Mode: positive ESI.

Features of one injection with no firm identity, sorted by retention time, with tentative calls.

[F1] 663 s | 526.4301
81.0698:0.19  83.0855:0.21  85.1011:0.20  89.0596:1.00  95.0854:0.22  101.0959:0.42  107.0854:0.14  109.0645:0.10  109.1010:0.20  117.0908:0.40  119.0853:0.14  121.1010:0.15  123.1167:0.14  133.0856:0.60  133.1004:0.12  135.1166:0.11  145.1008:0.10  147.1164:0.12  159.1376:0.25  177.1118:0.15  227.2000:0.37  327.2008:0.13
Tentative composition C27H60NO8+. This scan alone may not settle the call.
Peak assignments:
81.0698 C6H9+
83.0855 C6H11+
85.1011 C6H13+
95.0854 C7H11+
101.0959 C6H13O+
107.0854 C8H11+
109.0645 C7H9O+
109.1010 C8H13+
117.0908 C6H13O2+
119.0853 C9H11+
123.1167 C9H15+
135.1166 C10H15+
147.1164 C11H15+
159.1376 C9H19O2+
227.2000 C14H27O2+
327.2008 C14H31O8+
Candidates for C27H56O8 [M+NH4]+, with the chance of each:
CCCCCCCCCCCCCOCCOCCOCCOCCOCCOCCOCCO, p=15%
none of these, p=85%

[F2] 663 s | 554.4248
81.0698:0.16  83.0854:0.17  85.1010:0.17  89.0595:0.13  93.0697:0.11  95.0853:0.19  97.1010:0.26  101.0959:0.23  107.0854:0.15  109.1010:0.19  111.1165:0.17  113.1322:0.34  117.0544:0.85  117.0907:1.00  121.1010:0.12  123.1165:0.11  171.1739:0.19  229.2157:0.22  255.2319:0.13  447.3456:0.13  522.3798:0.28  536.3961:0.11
Likely formula C28H56O9 ([M+NH4]+, ion C28H60NO9+).
Peak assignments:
81.0698 C6H9+
83.0854 C6H11+
85.1010 C6H13+
89.0595 C4H9O2+
93.0697 C7H9+
95.0853 C7H11+
97.1010 C7H13+
101.0959 C6H13O+
107.0854 C8H11+
109.1010 C8H13+
111.1165 C8H15+
113.1322 C8H17+
117.0544 C5H9O3+
117.0907 C6H13O2+
123.1165 C9H15+
171.1739 C11H23O+
229.2157 C14H29O2+
255.2319 C16H31O2+

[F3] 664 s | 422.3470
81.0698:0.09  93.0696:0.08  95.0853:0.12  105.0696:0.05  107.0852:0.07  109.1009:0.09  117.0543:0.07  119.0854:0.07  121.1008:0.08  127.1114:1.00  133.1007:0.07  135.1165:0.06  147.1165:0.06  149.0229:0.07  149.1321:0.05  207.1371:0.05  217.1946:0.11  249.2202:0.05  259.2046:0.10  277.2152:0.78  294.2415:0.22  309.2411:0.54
Likely formula C22H44O6 ([M+NH4]+, ion C22H48NO6+). This scan alone may not settle the call.
Peak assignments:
81.0698 C6H9+
93.0696 C7H9+
95.0853 C7H11+
105.0696 C8H9+
107.0852 C8H11+
109.1009 C8H13+
117.0543 C5H9O3+
119.0854 C9H11+
127.1114 C8H15O+
135.1165 C10H15+
147.1165 C11H15+
149.1321 C11H17+
207.1371 C13H19O2+
217.1946 C16H25+
309.2411 C19H33O3+
Candidates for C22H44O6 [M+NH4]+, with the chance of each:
2-[2-[2-(2-dodecoxyethoxy)ethoxy]ethoxy]ethyl acetate, CCCCCCCCCCCCOCCOCCOCCOCCOC(C)=O, p=17%
methyl 3-[2-[2-(2-dodecoxyethoxy)ethoxy]ethoxy]propanoate, CCCCCCCCCCCCOCCOCCOCCOCCC(=O)OC, p=10%
none of these, p=73%

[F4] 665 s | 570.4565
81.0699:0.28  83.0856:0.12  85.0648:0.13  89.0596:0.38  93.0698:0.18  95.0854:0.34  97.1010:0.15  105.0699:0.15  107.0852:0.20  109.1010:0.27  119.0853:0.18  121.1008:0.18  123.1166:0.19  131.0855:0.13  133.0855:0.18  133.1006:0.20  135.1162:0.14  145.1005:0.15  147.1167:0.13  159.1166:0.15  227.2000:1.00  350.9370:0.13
Likely formula C29H60O9 ([M+NH4]+, ion C29H64NO9+). Likely class: Organooxygen compounds. This scan alone may not settle the call.
Peak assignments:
81.0699 C6H9+
83.0856 C6H11+
85.0648 C5H9O+
89.0596 C4H9O2+
93.0698 C7H9+
95.0854 C7H11+
97.1010 C7H13+
105.0699 C8H9+
107.0852 C8H11+
109.1010 C8H13+
119.0853 C9H11+
123.1166 C9H15+
131.0855 C10H11+
135.1162 C10H15+
147.1167 C11H15+
227.2000 C14H27O2+
Candidates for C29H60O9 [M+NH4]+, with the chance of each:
CCCCCCCCCCCCCOCCOCCOCCOCCOCCOCCOCCOCCO, p=21%
CCCCCCCCCCCCOCCOCCOCCOCCOCCOCCOCCOCCOC, p=4%
CC(C)CCCCCCCCCCOCCOCCOCCOCCOCCOCCOCCOCCO, p=3%
none of these, p=72%

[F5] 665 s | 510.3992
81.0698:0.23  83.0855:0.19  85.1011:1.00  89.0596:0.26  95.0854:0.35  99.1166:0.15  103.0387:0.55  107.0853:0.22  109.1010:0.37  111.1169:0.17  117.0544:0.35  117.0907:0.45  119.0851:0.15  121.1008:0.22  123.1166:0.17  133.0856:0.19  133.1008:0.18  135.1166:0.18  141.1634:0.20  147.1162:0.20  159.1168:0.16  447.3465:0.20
Tentative composition C26H56NO8+. This spectrum alone may not be enough to confirm it.
Peak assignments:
81.0698 C6H9+
83.0855 C6H11+
85.1011 C6H13+
89.0596 C4H9O2+
95.0854 C7H11+
99.1166 C7H15+
103.0387 C4H7O3+
107.0853 C8H11+
109.1010 C8H13+
111.1169 C8H15+
117.0544 C5H9O3+
117.0907 C6H13O2+
119.0851 C9H11+
123.1166 C9H15+
135.1166 C10H15+
141.1634 C10H21+
147.1162 C11H15+

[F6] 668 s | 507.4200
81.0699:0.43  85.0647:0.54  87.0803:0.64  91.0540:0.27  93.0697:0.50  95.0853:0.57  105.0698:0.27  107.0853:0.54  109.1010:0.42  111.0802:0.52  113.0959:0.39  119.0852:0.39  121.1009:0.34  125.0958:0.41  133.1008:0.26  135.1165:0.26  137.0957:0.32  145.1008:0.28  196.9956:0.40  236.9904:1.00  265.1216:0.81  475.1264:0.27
Fragments with one fitting formula: 137.0957 C9H13O+, 135.1165 C10H15+, 125.0958 C8H13O+, 119.0852 C9H11+, 113.0959 C7H13O+, 111.0802 C7H11O+, 109.1010 C8H13+, 107.0853 C8H11+, 105.0698 C8H9+, 95.0853 C7H11+, 93.0697 C7H9+, 91.0540 C7H7+, 87.0803 C5H11O+, 85.0647 C5H9O+, 81.0699 C6H9+. Possible markers: 91.0540 (benzyl or tropylium).

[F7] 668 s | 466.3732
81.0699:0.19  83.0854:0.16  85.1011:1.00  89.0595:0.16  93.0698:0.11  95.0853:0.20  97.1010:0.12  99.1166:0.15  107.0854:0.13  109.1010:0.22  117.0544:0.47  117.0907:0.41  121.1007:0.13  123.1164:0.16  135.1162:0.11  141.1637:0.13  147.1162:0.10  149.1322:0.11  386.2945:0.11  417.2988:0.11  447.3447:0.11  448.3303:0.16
Likely formula C24H48O7 ([M+NH4]+, ion C24H52NO7+). Likely class: Carboxylic acids and derivatives. This scan alone may not settle the call.
Peak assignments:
81.0699 C6H9+
83.0854 C6H11+
85.1011 C6H13+
93.0698 C7H9+
95.0853 C7H11+
97.1010 C7H13+
99.1166 C7H15+
107.0854 C8H11+
109.1010 C8H13+
117.0544 C5H9O3+
117.0907 C6H13O2+
123.1164 C9H15+
135.1162 C10H15+
141.1637 C10H21+
147.1162 C11H15+
149.1322 C11H17+
Candidates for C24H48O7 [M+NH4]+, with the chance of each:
CCCCCCCCCCCCOCCOCCOCCOCCOCCOC(C)=O, p=29%
CCCCCCCCCCCCCCOCCOCCOCCOCCOCC(=O)O, p=10%
none of these, p=61%

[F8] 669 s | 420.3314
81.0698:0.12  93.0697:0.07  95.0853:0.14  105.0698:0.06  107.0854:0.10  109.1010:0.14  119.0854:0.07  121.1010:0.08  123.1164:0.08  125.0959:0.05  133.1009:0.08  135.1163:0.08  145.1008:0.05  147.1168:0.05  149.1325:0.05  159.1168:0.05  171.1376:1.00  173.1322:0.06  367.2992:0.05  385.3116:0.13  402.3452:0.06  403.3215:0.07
Tentative composition C22H46NO6+.
Peak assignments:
81.0698 C6H9+
93.0697 C7H9+
95.0853 C7H11+
105.0698 C8H9+
107.0854 C8H11+
109.1010 C8H13+
119.0854 C9H11+
123.1164 C9H15+
125.0959 C8H13O+
135.1163 C10H15+
147.1168 C11H15+
149.1325 C11H17+
171.1376 C10H19O2+
173.1322 C13H17+

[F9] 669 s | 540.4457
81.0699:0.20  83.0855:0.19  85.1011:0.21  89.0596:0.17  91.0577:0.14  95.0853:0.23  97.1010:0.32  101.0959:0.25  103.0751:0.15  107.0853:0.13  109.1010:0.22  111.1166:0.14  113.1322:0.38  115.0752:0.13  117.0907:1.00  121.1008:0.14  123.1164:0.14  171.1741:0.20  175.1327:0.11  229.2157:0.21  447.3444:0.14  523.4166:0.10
Tentative composition C28H62NO8+. This scan alone may not settle the call.
Peak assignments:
81.0699 C6H9+
83.0855 C6H11+
85.1011 C6H13+
95.0853 C7H11+
97.1010 C7H13+
101.0959 C6H13O+
103.0751 C5H11O2+
107.0853 C8H11+
109.1010 C8H13+
111.1166 C8H15+
113.1322 C8H17+
115.0752 C6H11O2+
117.0907 C6H13O2+
123.1164 C9H15+
171.1741 C11H23O+
175.1327 C9H19O3+
229.2157 C14H29O2+
Candidates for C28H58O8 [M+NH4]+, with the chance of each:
CCCCCCCCCCCCCCOCCOCCOCCOCCOCCOCCOCCO, p=24%
none of these, p=76%

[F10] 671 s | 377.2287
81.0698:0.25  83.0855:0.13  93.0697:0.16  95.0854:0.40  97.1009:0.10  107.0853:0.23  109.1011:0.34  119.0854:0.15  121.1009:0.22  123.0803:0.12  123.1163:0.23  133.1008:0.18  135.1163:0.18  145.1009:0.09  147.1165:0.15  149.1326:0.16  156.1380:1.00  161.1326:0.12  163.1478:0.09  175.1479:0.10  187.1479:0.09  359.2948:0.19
Tentative composition C20H34NaO5+. This ion alone may not settle the call.
Peak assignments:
81.0698 C6H9+
83.0855 C6H11+
93.0697 C7H9+
95.0854 C7H11+
97.1009 C7H13+
107.0853 C8H11+
109.1011 C8H13+
119.0854 C9H11+
123.0803 C8H11O+
123.1163 C9H15+
135.1163 C10H15+
147.1165 C11H15+
149.1326 C11H17+
161.1326 C12H17+
163.1478 C12H19+
175.1479 C13H19+
187.1479 C14H19+

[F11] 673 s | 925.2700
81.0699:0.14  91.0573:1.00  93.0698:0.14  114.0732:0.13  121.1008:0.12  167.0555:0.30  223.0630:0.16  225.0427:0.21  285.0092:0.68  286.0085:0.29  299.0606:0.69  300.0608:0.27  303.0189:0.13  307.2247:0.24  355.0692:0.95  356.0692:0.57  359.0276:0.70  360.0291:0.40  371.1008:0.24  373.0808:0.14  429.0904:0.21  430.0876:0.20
Reads as siloxane background ion.

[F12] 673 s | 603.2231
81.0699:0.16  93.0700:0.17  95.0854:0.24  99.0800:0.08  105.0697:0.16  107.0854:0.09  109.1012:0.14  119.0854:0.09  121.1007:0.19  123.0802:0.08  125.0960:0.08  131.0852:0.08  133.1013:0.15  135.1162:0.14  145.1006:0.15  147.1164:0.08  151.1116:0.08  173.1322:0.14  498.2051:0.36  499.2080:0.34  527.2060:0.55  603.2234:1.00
Fragments with one fitting formula: 173.1322 C13H17+, 151.1116 C10H15O+, 147.1164 C11H15+, 135.1162 C10H15+, 131.0852 C10H11+, 125.0960 C8H13O+, 123.0802 C8H11O+, 119.0854 C9H11+, 109.1012 C8H13+, 107.0854 C8H11+, 105.0697 C8H9+, 99.0800 C6H11O+, 95.0854 C7H11+, 93.0700 C7H9+, 81.0699 C6H9+. Candidate ion formulas, none certain: C35H31N4O6+, score 0.12.

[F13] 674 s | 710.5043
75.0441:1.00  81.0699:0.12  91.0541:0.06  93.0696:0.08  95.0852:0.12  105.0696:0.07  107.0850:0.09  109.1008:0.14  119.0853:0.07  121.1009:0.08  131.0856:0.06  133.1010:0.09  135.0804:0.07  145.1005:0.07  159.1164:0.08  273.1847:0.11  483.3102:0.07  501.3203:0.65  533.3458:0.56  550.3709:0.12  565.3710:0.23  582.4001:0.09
Fragments with one fitting formula: 135.0804 C9H11O+, 131.0856 C10H11+, 119.0853 C9H11+, 109.1008 C8H13+, 107.0850 C8H11+, 105.0696 C8H9+, 95.0852 C7H11+, 93.0696 C7H9+, 91.0541 C7H7+, 81.0699 C6H9+, 75.0441 C3H7O2+.

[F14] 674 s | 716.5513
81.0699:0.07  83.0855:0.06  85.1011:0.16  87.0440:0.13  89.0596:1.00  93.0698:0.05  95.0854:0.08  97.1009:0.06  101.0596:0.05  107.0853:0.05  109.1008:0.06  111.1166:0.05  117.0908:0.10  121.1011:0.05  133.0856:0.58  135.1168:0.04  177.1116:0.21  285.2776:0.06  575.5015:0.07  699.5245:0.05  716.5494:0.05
Tentatively CCCCCCCCCCCCCCOCCOCCOCCOCCOCCOCCOCCOCCOCCOCCOCCO or a related isomer (C36H74O12, [M+NH4]+). Likely class: Organooxygen compounds.
Peak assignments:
81.0699 C6H9+
83.0855 C6H11+
85.1011 C6H13+
87.0440 C4H7O2+
89.0596 C4H9O2+
93.0698 C7H9+
95.0854 C7H11+
97.1009 C7H13+
101.0596 C5H9O2+
107.0853 C8H11+
109.1008 C8H13+
111.1166 C8H15+
117.0908 C6H13O2+
135.1168 C10H15+
177.1116 C8H17O4+
285.2776 C18H37O2+
699.5245 C36H75O12+
716.5494 precursor
Candidates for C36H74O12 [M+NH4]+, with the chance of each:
CCCCCCCCCCCCCCOCCOCCOCCOCCOCCOCCOCCOCCOCCOCCOCCO, p=67%
none of these, p=33%

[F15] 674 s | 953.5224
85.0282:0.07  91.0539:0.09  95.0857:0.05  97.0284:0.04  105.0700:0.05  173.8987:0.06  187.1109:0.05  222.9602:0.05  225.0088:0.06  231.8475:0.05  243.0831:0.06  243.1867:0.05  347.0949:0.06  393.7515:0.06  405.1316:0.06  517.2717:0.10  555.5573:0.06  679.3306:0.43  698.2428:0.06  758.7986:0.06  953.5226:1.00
Fragments with one fitting formula: 105.0700 C8H9+, 97.0284 C5H5O2+, 95.0857 C7H11+, 91.0539 C7H7+, 85.0282 C4H5O2+. Possible markers: 91.0539 (benzyl or tropylium).

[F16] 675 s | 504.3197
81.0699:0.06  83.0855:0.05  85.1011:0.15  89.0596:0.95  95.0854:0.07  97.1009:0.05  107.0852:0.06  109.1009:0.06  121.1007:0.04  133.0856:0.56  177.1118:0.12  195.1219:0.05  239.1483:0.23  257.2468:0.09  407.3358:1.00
[M+NH4]+ of C22H46O9S; probably C12-alkyl-5-ethoxy-sulfate, CCCCCCCCCCCCOCCOCCOCCOCCOCCOS(=O)(=O)O or a near isomer. Likely class: Organic sulfuric acids and derivatives.
Peak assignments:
81.0699 C6H9+
83.0855 C6H11+
85.1011 C6H13+
89.0596 C4H9O2+
95.0854 C7H11+
97.1009 C7H13+
107.0852 C8H11+
109.1009 C8H13+
177.1118 C8H17O4+
195.1219 C8H19O5+
239.1483 C10H23O6+
257.2468 C16H33O2+
407.3358 C22H47O6+
Candidates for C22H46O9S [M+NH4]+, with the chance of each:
C12-alkyl-5-ethoxy-sulfate, CCCCCCCCCCCCOCCOCCOCCOCCOCCOS(=O)(=O)O, p=73%
none of these, p=27%

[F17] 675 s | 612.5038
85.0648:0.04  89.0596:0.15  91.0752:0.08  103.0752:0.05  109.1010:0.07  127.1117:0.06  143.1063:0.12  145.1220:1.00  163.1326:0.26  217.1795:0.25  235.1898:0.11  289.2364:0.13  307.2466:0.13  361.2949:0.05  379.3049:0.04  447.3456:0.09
Likely formula C32H66O9 ([M+NH4]+, ion C32H70NO9+).
Peak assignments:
85.0648 C5H9O+
91.0752 C4H11O2+
103.0752 C5H11O2+
109.1010 C8H13+
127.1117 C8H15O+
143.1063 C8H15O2+
145.1220 C8H17O2+
163.1326 C8H19O3+
217.1795 C12H25O3+
235.1898 C12H27O4+
289.2364 C16H33O4+
307.2466 C16H35O5+
379.3049 C20H43O6+
Candidates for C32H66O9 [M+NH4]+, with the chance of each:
CCC(O)COC(CC)COC(CC)COC(CC)COC(CC)COC(CC)COC(CC)COC(CC)CO, p=14%
OCCCCOCCCCOCCCCOCCCCOCCCCOCCCCOCCCCOCCCCO, p=13%
none of these, p=73%

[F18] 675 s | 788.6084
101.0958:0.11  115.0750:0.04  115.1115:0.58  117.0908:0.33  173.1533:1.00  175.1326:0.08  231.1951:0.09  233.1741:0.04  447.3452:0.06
Likely formula C40H82O13 ([M+NH4]+, ion C40H86NO13+). Likely class: Organooxygen compounds.
Peak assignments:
101.0958 C6H13O+
115.0750 C6H11O2+
115.1115 C7H15O+
117.0908 C6H13O2+
173.1533 C10H21O2+
175.1326 C9H19O3+
231.1951 C13H27O3+
233.1741 C12H25O4+
Candidates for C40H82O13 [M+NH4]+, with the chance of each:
CCCCOCC(C)OCC(C)OCC(C)OCC(C)OCC(C)OCC(C)OCC(C)OCC(C)OCC(C)OCC(C)OCC(C)OCC(C)O, p=49%
CCCCOC(C)COC(C)COC(C)COC(C)COC(C)COC(C)COC(C)COC(C)COC(C)COC(C)COC(C)COC(C)CO, p=15%
none of these, p=36%

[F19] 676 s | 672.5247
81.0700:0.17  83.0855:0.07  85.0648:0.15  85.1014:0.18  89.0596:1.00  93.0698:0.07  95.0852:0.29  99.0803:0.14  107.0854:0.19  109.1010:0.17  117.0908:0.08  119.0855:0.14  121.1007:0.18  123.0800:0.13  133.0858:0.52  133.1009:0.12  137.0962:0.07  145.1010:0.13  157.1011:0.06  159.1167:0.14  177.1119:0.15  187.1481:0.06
Likely formula C34H70O11 ([M+NH4]+, ion C34H74NO11+).
Peak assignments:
81.0700 C6H9+
83.0855 C6H11+
85.0648 C5H9O+
85.1014 C6H13+
89.0596 C4H9O2+
93.0698 C7H9+
95.0852 C7H11+
99.0803 C6H11O+
107.0854 C8H11+
109.1010 C8H13+
117.0908 C6H13O2+
119.0855 C9H11+
123.0800 C8H11O+
137.0962 C9H13O+
157.1011 C12H13+
177.1119 C8H17O4+
187.1481 C14H19+
Candidates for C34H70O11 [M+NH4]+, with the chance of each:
CCCCCCCCCCCCCCOCCOCCOCCOCCOCCOCCOCCOCCOCCOCCO, p=20%
CCCCCCCCOCCOCCOCCOCCOCCOCCOCCOCCOCCOCCOCCCCCC, p=3%
none of these, p=77%

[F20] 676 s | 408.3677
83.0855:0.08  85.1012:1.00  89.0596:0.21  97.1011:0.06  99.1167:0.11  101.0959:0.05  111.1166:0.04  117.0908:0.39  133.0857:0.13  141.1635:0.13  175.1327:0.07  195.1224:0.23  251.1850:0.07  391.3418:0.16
Tentatively 2-[2-[2-(2-tetradecoxyethoxy)ethoxy]ethoxy]ethanol, CCCCCCCCCCCCCCOCCOCCOCCOCCO or a related isomer (C22H46O5, [M+NH4]+). Likely class: Organooxygen compounds.
Peak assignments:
83.0855 C6H11+
85.1012 C6H13+
97.1011 C7H13+
99.1167 C7H15+
101.0959 C6H13O+
111.1166 C8H15+
117.0908 C6H13O2+
141.1635 C10H21+
175.1327 C9H19O3+
195.1224 C8H19O5+
251.1850 C12H27O5+
391.3418 C22H47O5+
Candidates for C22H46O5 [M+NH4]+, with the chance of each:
CCCCCCCCCCOCC(C)OCC(C)OCC(C)OCC(C)O, p=25%
2-[2-[2-(2-tetradecoxyethoxy)ethoxy]ethoxy]ethanol, CCCCCCCCCCCCCCOCCOCCOCCOCCO, p=14%
1-[2-[2-[2-(2-butoxyethoxy)ethoxy]ethoxy]ethoxy]decane, CCCCCCCCCCOCCOCCOCCOCCOCCCC, p=10%
none of these, p=51%

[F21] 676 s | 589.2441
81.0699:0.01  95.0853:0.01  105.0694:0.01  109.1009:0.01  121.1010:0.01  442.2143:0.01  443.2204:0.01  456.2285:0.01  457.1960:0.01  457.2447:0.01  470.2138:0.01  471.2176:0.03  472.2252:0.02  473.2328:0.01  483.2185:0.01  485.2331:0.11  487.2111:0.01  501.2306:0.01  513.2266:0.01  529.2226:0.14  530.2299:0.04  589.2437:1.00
Tentative composition C35H33N4O5+.
Peak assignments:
81.0699 C6H9+
95.0853 C7H11+
105.0694 C8H9+
109.1009 C8H13+
471.2176 C31H27N4O+
472.2252 C33H30NO2+
473.2328 C31H29N4O+
485.2331 C32H29N4O+
487.2111 C31H27N4O2+
513.2266 C33H29N4O2+
529.2226 C33H29N4O3+
589.2437 precursor
Candidates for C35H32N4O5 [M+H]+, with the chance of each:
C=CC1=C(C)c2cc3[nH]c(c(C=CC(=O)O)c3C)c3c4nc(cc5[nH]c(cc1n2)c(C)c5CC)C(C)=C4C(=O)C3C(=O)OC, p=27%
none of these, p=73%

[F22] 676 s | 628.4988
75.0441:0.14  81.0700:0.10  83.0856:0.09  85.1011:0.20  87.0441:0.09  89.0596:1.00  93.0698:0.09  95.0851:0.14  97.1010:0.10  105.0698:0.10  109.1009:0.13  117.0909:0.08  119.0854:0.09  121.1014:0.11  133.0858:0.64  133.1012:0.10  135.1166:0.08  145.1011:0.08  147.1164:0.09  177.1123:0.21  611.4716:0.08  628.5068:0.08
Likely formula C32H66O10 ([M+NH4]+, ion C32H70NO10+). This scan alone may not settle the call.
Peak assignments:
75.0441 C3H7O2+
81.0700 C6H9+
83.0856 C6H11+
85.1011 C6H13+
87.0441 C4H7O2+
89.0596 C4H9O2+
93.0698 C7H9+
95.0851 C7H11+
97.1010 C7H13+
105.0698 C8H9+
109.1009 C8H13+
117.0909 C6H13O2+
119.0854 C9H11+
135.1166 C10H15+
147.1164 C11H15+
177.1123 C8H17O4+
611.4716 C32H67O10+
Candidates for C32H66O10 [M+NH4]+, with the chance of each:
CCCCCCCCCCCCCCOCCOCCOCCOCCOCCOCCOCCOCCOCCO, p=24%
none of these, p=76%
